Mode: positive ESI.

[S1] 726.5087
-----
79.0545 Th, 15 C6H7+;
81.0702 Th, 30 C6H9+;
83.0858 Th, 5 C6H11+;
91.0544 Th, 7 C7H7+;
93.0701 Th, 23 C7H9+;
95.0857 Th, 29 C7H11+;
97.1012 Th, 3;
105.0700 Th, 7 C8H9+;
107.0856 Th, 13 C8H11+;
109.1014 Th, 14 C8H13+;
111.0804 Th, 2;
113.0001 Th, 5 CH6O4P+;
119.0856 Th, 8 C9H11+;
121.1013 Th, 15 C9H13+;
123.1170 Th, 6 C9H15+;
131.0858 Th, 3;
133.1011 Th, 8 C10H13+;
135.1167 Th, 9 C10H15+;
137.1326 Th, 2;
145.1013 Th, 3;
147.1170 Th, 6 C11H15+;
149.1329 Th, 5 C11H17+;
159.1172 Th, 3;
161.1328 Th, 5 C12H17+;
163.1485 Th, 2;
169.0262 Th, 9 C4H10O5P+;
173.1326 Th, 3;
175.1482 Th, 3;
261.2218 Th, 4;
263.2366 Th, 3;
317.2476 Th, 2;
337.2745 Th, 2;
597.4887 Th, 100
-----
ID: Tentatively CCC=CCC=CCC=CCCCCCCCC(=O)OC(COC(=O)CCCCCCCC=CCC=CCCCCC)COP(=O)(O)OC or a related isomer (C40H69O8P, [M+NH4]+). Class: Glycerophospholipids. Observed at 7.2 min.
Chance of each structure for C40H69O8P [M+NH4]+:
- CCC=CCC=CCC=CCCCCCCCC(=O)OC(COC(=O)CCCCCCCC=CCC=CCCCCC)COP(=O)(O)OC, p=66%
- CCC=CCC=CCC=CCCCCCCCCCC(=O)OC(COC(=O)CCCCCCCC=CCC=CCCC)COP(=O)(O)OC, p=4%
- something else, p=30%

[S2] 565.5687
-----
281.2954 Th, 33 C18H37N2+;
282.2793 Th, 100 C18H36NO+;
299.3052 Th, 19 C18H39N2O+;
309.3270 Th, 28 C20H41N2+;
310.3105 Th, 98 C20H40NO+;
327.3369 Th, 22 C20H43N2O+;
565.5655 Th, 12 C36H73N2O2+ (precursor)
-----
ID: [M+H]+ of C36H72N2O2; probably N-[2-(hexadecanoylamino)ethyl]octadecanamide, CCCCCCCCCCCCCCCCCC(=O)NCCNC(=O)CCCCCCCCCCCCCCC or a near isomer. Class: Fatty Acyls. Observed at 7.3 min.
Chance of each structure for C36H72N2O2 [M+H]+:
- N-[2-(hexadecanoylamino)ethyl]octadecanamide, CCCCCCCCCCCCCCCCCC(=O)NCCNC(=O)CCCCCCCCCCCCCCC, p=73%
- something else, p=27%

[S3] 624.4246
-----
81.0703 Th, 18 C6H9+;
83.0857 Th, 3;
85.0651 Th, 9 C5H9O+;
85.1016 Th, 3;
95.0858 Th, 30 C7H11+;
105.0703 Th, 2;
109.1015 Th, 5 C8H13+;
123.1173 Th, 3;
147.1169 Th, 11 C11H15+;
165.1276 Th, 5 C11H17O+;
169.0265 Th, 9 C4H10O5P+;
209.9255 Th, 2;
238.7509 Th, 3;
239.2373 Th, 3;
374.8952 Th, 2;
465.5286 Th, 2;
495.3343 Th, 4;
495.4053 Th, 100 C30H55O5+ loss of CH8NO4P;
542.5341 Th, 3
-----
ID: Ion formula probably C31H63NO9P+. Observed at 7.1 min.

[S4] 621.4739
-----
81.0703 Th, 13 C6H9+;
83.0496 Th, 2;
85.1015 Th, 4;
95.0857 Th, 16 C7H11+;
97.1010 Th, 2;
107.0854 Th, 3;
109.0649 Th, 3;
109.1013 Th, 4;
111.0444 Th, 17 C6H7O2+;
121.1017 Th, 2;
125.0604 Th, 3;
133.1017 Th, 2;
135.1172 Th, 5 C10H15+;
137.0599 Th, 92 C8H9O2+;
147.1172 Th, 10 C11H15+;
149.0963 Th, 3;
161.0960 Th, 8 C11H13O+;
161.1321 Th, 3;
175.1120 Th, 4;
203.1794 Th, 15 C15H23+;
213.1644 Th, 9 C16H21+;
221.1917 Th, 4;
231.1750 Th, 21 C16H23O+;
249.1851 Th, 19 C16H25O2+;
277.1799 Th, 100 C17H25O3+;
295.1903 Th, 33 C17H27O4+;
315.8068 Th, 2;
397.1618 Th, 2;
621.4750 Th, 38 C37H65O7+ (precursor)
-----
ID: Ion formula probably C37H65O7+. Observed at 7.7 min.

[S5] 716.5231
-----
79.0549 Th, 5 C6H7+;
81.0701 Th, 20 C6H9+;
83.0857 Th, 5 C6H11+;
85.1012 Th, 4;
93.0699 Th, 7 C7H9+;
95.0856 Th, 25 C7H11+;
107.0852 Th, 4 C8H11+;
109.1014 Th, 17 C8H13+;
110.0914 Th, 4;
121.1012 Th, 15 C9H13+;
132.8299 Th, 4;
133.1017 Th, 4 C10H13+;
135.1176 Th, 5 C10H15+;
169.0265 Th, 24 C4H10O5P+;
196.9651 Th, 4;
327.7851 Th, 4;
355.9978 Th, 4;
384.8070 Th, 4;
470.2954 Th, 5;
478.0117 Th, 4;
573.4877 Th, 100 C37H65O4+ loss of C2H10NO4P;
587.5021 Th, 28 C38H67O4+ loss of CH8NO4P;
682.1013 Th, 4
-----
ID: C39H75NO8P+; most likely C39H71O8P as [M+NH4]+. No structure assigned. Class: Glycerophospholipids. Observed at 7.5 min.
Chance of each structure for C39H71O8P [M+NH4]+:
- CCC=CCC=CCC=CCCCCCCCC(=O)OC(COC(=O)CCCCCCCCCCCCCCC)COP(=O)(O)OCC, p=30%
- CCC=CCC=CCC=CCCCCCCCCCC(=O)OC(COC(=O)CCCCCCCCCCCCC)COP(=O)(O)OCC, p=5%
- CCC=CCC=CCC=CCCCCCCCC(=O)OCC(COP(=O)(O)OCC)OC(=O)CCCCCCCCCCCCCCC (in silico), p=4%
- something else, p=61%

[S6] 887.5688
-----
122.0295 Th, 5;
168.1583 Th, 4;
188.2299 Th, 5;
431.1085 Th, 5;
459.2173 Th, 17;
473.2335 Th, 18;
499.2173 Th, 4;
533.2542 Th, 10 C33H33N4O3+;
593.2803 Th, 8 C37H39NO6+•;
608.2667 Th, 5 C35H36N4O6+•;
827.5476 Th, 16 C53H71N4O4+ loss of C2H4O2;
887.5681 Th, 100 C55H75N4O6+ (precursor)
-----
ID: Ion formula probably C55H75N4O6+. Class: Tetrapyrroles and derivatives. Observed at 7.0 min.
Chance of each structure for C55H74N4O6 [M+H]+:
- C=Cc1c(C)c2cc3nc(c4c5[nH]c(cc6nc(cc1[nH]2)C(C)=C6CC)c(C)c5=C(O)C4C(=O)OC)C(CCC(=O)OCC=C(C)CCCC(C)CCCC(C)CCCC(C)CO)C=3C (in silico), p=6%
- C=Cc1c(C)c2cc3nc(c4c5[nH]c(cc6nc(cc1[nH]2)C(C)=C6CC)c(C)c5C(=O)C4C(=O)OC)C(CCC(=O)OCC=C(C)CCCC(C)CCC(O)C(C)CCCC(C)C)C3C, p=6%
- CCC1c2cc3[nH]c4c(c3C)C(=O)C(C(=O)OC)=c4c3nc(cc4[nH]c(cc(n2)C1C)c(=C(C)O)c4C)C(C)C3CCC(=O)OCC=C(C)CCCC(C)CCCC(C)CCC=C(C)C, p=4%
- something else, p=84%

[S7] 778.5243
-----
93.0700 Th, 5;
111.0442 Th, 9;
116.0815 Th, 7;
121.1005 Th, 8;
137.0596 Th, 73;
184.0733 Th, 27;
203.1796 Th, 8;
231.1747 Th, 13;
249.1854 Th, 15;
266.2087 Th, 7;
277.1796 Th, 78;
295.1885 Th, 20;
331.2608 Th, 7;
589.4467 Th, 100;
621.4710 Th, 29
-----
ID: Low-mass fragments fit 116.0815 C4H10N3O+, 111.0442 C6H7O2+, 93.0700 C7H9+. No formula scored well. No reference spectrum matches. Observed at 7.6 min.

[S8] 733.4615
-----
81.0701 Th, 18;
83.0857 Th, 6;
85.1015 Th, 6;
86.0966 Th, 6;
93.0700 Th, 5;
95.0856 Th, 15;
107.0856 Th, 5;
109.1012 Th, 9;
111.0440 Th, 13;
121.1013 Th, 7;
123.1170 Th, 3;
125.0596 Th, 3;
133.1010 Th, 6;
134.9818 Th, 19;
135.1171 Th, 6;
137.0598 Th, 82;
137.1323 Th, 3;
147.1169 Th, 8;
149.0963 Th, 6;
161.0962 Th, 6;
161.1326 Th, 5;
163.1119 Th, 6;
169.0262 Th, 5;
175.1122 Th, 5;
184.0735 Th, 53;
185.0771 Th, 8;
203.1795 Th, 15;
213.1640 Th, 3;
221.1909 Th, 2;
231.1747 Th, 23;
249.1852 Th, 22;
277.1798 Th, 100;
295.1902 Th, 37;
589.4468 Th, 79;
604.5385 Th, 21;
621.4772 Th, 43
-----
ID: Low-mass fragments fit 163.1119 C11H15O+, 161.1326 C12H17+, 149.0963 C10H13O+, 147.1169 C11H15+, 135.1171 C10H15+, 133.1010 C10H13+, 121.1013 C9H13+, 109.1012 C8H13+, 107.0856 C8H11+, 95.0856 C7H11+, 93.0700 C7H9+, 86.0966 C5H12N+, 85.1015 C6H13+, 83.0857 C6H11+, 81.0701 C6H9+. No formula scored well. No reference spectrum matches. Observed at 7.7 min.

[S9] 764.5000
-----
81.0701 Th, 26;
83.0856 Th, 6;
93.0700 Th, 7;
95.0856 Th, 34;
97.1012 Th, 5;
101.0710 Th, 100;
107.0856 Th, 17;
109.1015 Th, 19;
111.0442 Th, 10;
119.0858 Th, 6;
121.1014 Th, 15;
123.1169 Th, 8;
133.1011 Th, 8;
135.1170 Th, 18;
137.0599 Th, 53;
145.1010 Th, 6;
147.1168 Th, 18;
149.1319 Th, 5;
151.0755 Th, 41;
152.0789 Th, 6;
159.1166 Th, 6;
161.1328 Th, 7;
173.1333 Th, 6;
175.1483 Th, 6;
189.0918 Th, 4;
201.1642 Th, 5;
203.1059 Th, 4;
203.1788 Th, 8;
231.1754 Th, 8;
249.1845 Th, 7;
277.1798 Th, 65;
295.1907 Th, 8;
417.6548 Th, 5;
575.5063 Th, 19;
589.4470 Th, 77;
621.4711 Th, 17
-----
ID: Low-mass fragments fit 173.1333 C13H17+, 161.1328 C12H17+, 159.1166 C12H15+, 149.1319 C11H17+, 147.1168 C11H15+, 145.1010 C11H13+, 135.1170 C10H15+, 133.1011 C10H13+, 123.1169 C9H15+, 121.1014 C9H13+, 119.0858 C9H11+, 111.0442 C6H7O2+, 109.1015 C8H13+, 107.0856 C8H11+, 101.0710 C4H9N2O+, 97.1012 C7H13+, 95.0856 C7H11+, 93.0700 C7H9+, 83.0856 C6H11+, 81.0701 C6H9+. No formula scored well. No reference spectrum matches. Observed at 7.6 min.

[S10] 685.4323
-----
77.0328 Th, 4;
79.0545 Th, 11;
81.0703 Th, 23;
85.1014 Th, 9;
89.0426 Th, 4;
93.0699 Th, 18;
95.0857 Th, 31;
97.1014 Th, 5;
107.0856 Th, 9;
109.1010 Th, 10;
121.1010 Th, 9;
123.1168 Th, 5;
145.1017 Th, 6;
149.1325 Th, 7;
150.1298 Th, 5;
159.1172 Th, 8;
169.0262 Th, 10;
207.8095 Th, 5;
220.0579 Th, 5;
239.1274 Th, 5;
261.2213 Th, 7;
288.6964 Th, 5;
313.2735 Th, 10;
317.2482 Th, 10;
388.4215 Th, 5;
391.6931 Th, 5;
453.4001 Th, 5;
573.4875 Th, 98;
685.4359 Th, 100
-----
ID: Low-mass fragments fit 159.1172 C12H15+, 149.1325 C11H17+, 145.1017 C11H13+, 123.1168 C9H15+, 121.1010 C9H13+, 109.1010 C8H13+, 107.0856 C8H11+, 97.1014 C7H13+, 95.0857 C7H11+, 93.0699 C7H9+, 85.1014 C6H13+, 81.0703 C6H9+, 79.0545 C6H7+. No formula scored well. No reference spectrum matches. Observed at 7.6 min.

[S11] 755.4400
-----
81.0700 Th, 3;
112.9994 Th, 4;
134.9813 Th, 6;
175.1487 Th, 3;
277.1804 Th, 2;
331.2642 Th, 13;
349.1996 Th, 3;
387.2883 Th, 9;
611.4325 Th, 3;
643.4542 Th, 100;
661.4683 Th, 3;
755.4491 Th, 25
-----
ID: Ranked ion formulas (unconfirmed): C38H70NaO9P2+, score 0.10. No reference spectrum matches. Observed at 7.6 min.

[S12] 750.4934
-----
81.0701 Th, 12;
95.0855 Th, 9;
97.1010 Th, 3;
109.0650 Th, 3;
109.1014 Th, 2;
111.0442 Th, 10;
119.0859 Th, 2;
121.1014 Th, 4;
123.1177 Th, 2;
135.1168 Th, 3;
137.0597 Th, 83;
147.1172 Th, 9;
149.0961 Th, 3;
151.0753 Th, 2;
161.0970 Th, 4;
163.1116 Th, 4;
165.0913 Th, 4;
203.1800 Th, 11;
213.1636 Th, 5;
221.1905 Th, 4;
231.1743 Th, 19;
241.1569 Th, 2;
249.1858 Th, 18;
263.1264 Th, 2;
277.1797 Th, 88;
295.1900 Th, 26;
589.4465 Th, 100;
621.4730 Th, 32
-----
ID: Low-mass fragments fit 147.1172 C11H15+, 111.0442 C6H7O2+, 95.0855 C7H11+, 81.0701 C6H9+. Ranked ion formulas (unconfirmed): C38H73NO11P+, score 0.38; C45H68NO8+, score 0.08. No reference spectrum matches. Observed at 7.6 min.

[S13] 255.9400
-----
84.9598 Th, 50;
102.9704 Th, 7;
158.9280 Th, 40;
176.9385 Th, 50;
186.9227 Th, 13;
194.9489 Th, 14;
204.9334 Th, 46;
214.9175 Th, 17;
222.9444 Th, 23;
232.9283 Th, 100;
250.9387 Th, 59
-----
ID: Likely inorganic or metal-containing ion. Observed at 7.8 min.

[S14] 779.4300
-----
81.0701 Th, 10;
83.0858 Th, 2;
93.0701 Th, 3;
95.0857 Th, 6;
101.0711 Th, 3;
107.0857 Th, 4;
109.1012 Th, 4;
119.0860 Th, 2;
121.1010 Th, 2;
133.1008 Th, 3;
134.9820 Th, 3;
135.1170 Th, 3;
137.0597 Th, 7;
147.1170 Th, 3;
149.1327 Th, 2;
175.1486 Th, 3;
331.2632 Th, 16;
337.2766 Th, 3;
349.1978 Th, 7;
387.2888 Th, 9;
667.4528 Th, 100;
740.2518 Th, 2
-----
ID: Low-mass fragments fit 95.0857 C7H11+, 81.0701 C6H9+. No formula scored well. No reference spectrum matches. Observed at 6.9 min.

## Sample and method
Organism: Cucumis melo (melon)
Instrument: Q Exactive
Study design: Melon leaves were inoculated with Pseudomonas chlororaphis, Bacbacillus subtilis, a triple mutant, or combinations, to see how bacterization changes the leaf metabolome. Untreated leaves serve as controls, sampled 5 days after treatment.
Time: 5 days
Material: leaves
Treatment: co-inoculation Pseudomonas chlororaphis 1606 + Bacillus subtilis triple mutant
Title: bacterized leaves
Accession: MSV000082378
